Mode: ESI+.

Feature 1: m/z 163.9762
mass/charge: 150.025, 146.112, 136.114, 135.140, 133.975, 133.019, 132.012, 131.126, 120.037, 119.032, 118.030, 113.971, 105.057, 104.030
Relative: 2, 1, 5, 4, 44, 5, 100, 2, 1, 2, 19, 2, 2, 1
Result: Likely inorganic or metal-containing ion. This scan alone may not settle the call. Retention time: 16.6 min.

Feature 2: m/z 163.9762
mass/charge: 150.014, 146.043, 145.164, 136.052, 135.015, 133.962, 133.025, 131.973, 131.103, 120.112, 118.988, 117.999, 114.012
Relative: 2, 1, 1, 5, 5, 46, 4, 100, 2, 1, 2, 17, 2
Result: Likely inorganic or metal-containing ion. This scan alone may not settle the call. Retention time: 16.6 min.

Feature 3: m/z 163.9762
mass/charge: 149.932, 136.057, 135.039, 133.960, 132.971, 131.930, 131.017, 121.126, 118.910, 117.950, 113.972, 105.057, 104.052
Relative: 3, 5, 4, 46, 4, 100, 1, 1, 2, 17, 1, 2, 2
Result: Likely inorganic or metal-containing ion. This scan alone may not settle the call. Retention time: 16.6 min.

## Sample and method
Species: Homo sapiens
Instrument: LTQ Orbitrap Velos (Thermo Scientific)
Study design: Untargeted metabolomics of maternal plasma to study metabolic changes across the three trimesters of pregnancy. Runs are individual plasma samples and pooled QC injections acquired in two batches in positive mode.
Material: maternal plasma
Project: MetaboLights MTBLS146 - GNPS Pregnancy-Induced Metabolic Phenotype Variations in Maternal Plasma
Keywords: Homo sapiens
